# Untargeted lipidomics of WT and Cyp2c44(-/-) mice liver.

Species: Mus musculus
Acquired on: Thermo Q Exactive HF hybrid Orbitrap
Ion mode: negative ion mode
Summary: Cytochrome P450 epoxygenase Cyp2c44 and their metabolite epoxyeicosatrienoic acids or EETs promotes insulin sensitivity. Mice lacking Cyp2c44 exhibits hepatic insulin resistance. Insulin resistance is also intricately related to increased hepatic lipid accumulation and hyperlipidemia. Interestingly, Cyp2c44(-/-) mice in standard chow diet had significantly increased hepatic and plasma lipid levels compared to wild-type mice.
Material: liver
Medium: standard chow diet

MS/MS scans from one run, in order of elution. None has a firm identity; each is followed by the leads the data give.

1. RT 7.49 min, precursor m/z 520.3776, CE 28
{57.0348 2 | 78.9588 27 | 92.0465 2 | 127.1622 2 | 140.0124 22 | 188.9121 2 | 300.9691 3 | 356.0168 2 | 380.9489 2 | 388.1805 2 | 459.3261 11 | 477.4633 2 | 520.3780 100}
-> Likely the lipid LPE O-22:1 (C27H56NO6P, [M-H]-). (p = 0.76).
Peak assignments: 57.0348 C3H5O- | 78.9588 O3P- | 140.0124 C2H7NO4P- | 459.3261 C25H48O5P- (loss of C2H7NO) | 520.3780 C27H55NO6P- precursor

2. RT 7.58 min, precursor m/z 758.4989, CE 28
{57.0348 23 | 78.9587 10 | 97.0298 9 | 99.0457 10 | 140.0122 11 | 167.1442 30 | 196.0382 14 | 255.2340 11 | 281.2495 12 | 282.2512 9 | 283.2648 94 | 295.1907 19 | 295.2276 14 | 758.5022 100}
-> Tentative composition C40H73NO10P-. Likely class: Glycerophospholipids. (p = 0.58).
Peak assignments: 57.0348 C3H5O- | 78.9587 O3P- | 97.0298 C5H5O2- | 99.0457 C5H7O2- | 140.0122 C2H7NO4P- | 167.1442 C11H19O- | 196.0382 C5H11NO5P- | 255.2340 C16H31O2- | 281.2495 C18H33O2- | 283.2648 C18H35O2- | 295.2276 C18H31O3- | 758.5022 C40H73NO10P- precursor

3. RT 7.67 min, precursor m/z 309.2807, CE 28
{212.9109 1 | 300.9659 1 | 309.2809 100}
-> Tentative composition C20H37O2-. This scan alone may not settle the call.

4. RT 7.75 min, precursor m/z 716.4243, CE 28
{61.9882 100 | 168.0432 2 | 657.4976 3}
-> Tentative formulas, best first: C36H62NO13-, score 0.76. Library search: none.

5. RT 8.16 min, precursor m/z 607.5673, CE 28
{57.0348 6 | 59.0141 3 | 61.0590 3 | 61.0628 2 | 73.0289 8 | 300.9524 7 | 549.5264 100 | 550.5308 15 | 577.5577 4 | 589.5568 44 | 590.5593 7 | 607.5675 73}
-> C39H75O4-; most likely C39H76O4 as [M-H]-. No structure assigned. (p = 0.89).
Peak assignments: 57.0348 C3H5O- | 73.0289 C3H5O2- | 549.5264 C36H69O3- (loss of C3H6O) | 589.5568 C39H73O3- (loss of H2O) | 607.5675 C39H75O4- precursor

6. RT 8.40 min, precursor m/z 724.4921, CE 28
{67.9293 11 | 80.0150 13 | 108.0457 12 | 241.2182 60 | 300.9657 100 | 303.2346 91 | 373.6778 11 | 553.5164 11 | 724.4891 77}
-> Tentative composition C40H71NO8P-. Likely class: Glycerophospholipids. (p = 0.77).
Peak assignments: 80.0150 C4H2NO- | 108.0457 C6H6NO- | 241.2182 C15H29O2- | 303.2346 C20H31O2- | 724.4891 C40H71NO8P- precursor

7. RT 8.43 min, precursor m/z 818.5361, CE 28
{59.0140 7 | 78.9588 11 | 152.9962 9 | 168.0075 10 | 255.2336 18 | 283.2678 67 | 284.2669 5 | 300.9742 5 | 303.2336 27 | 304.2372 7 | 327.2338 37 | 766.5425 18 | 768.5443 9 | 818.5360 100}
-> Tentative composition C46H77NO9P-. This ion alone may not settle the call. (p = 0.64).
Peak assignments: 59.0140 C2H3O2- | 78.9588 O3P- | 152.9962 C3H6O5P- | 168.0075 C3H7NO5P- | 255.2336 C16H31O2- | 303.2336 C20H31O2- | 327.2338 C22H31O2- | 818.5360 C46H77NO9P- precursor

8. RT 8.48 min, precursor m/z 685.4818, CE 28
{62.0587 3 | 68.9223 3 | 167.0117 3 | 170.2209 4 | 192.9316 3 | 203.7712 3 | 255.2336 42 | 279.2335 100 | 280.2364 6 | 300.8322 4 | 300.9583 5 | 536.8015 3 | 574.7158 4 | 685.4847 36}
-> Tentative composition C38H70O8P-. This ion alone may not settle the call. (p = 0.88).
Peak assignments: 255.2336 C16H31O2- | 279.2335 C18H31O2- | 685.4847 C38H70O8P- precursor

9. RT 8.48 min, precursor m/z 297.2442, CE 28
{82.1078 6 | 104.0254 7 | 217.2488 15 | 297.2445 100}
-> Ion formula C18H33O3-; adduct and structure open. Possibly formed in the source.

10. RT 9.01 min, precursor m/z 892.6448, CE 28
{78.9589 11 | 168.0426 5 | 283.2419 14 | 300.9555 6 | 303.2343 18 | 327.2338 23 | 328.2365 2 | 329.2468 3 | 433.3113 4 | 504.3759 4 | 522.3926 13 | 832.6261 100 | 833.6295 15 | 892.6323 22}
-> Likely the lipid PC O-42:6 (C50H90NO7P, [M+HCOO]-). (p = 0.74).
Peak assignments: 78.9589 O3P- | 168.0426 C4H11NO4P- | 303.2343 C20H31O2- | 327.2338 C22H31O2- | 522.3926 C27H57NO6P- | 832.6261 C49H87NO7P- (loss of C2H4O2)

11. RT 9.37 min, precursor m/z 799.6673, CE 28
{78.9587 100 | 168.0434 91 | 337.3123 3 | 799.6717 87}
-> Tentative composition C46H92N2O6P-. This ion alone may not settle the call. (p = 0.85).
Peak assignments: 78.9587 O3P- | 168.0434 C4H11NO4P- | 799.6717 C46H92N2O6P- precursor

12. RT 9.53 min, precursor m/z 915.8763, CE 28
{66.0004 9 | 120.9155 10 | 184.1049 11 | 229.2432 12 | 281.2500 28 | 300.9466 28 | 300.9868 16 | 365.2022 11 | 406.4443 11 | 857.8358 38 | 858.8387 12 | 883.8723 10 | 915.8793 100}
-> Tentative composition C60H115O5-.

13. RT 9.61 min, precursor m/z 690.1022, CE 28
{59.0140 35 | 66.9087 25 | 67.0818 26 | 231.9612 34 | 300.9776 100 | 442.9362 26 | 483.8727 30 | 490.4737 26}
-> Likely inorganic or metal-containing ion. (p = 0.65)

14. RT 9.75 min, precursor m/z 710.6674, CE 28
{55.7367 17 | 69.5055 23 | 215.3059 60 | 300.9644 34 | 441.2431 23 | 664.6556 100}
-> Tentative composition C44H88NO5-. Much of the strong signal is not assigned to this ion.

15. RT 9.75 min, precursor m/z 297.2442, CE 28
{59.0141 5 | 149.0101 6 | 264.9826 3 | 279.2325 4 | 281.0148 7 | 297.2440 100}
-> Ion formula C18H33O3-; adduct and structure open. The spectrum may be mixed.

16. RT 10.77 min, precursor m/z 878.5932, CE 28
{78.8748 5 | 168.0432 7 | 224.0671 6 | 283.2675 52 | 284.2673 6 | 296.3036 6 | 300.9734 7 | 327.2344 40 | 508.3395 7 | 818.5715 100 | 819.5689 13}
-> C49H85NO10P-; most likely C48H84NO8P as [M+HCOO]-. No structure assigned. Likely class: Glycerophospholipids. This scan alone may not settle the call. (p = 0.93).
Peak assignments: 168.0432 C4H11NO4P- | 327.2344 C22H31O2- | 818.5715 C47H81NO8P- (loss of C2H4O2)

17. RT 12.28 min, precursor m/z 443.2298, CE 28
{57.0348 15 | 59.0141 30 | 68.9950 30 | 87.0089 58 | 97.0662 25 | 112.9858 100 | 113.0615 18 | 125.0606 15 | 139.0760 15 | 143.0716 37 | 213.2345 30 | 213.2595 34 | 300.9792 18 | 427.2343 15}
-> Tentative composition C22H35O9-. This ion alone may not settle the call. The spectrum may be mixed.

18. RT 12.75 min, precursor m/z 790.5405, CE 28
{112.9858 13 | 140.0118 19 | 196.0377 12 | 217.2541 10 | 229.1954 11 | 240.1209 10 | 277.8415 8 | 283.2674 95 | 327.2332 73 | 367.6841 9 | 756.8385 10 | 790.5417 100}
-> Ion formula C45H77NO8P-; adduct and structure open.

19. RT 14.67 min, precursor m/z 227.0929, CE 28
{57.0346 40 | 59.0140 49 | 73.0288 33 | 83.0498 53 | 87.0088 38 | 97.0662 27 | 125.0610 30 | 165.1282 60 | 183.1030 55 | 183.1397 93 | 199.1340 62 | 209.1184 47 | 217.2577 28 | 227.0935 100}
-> Tentative composition C11H15O5-. (p = 0.51) The spectrum may be mixed.
Peak assignments: 57.0346 C3H5O- | 59.0140 C2H3O2- | 73.0288 C3H5O2- | 83.0498 C5H7O- | 87.0088 C3H3O3- | 97.0662 C6H9O- | 125.0610 C7H9O2- | 183.1030 C10H15O3- (loss of CO2) | 227.0935 C11H15O5- precursor

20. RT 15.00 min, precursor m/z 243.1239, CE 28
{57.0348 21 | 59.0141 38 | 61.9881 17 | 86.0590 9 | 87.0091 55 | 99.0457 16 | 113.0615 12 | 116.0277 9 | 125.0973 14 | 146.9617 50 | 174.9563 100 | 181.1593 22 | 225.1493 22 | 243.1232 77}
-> Tentative composition C12H19O5-. The spectrum may be mixed.
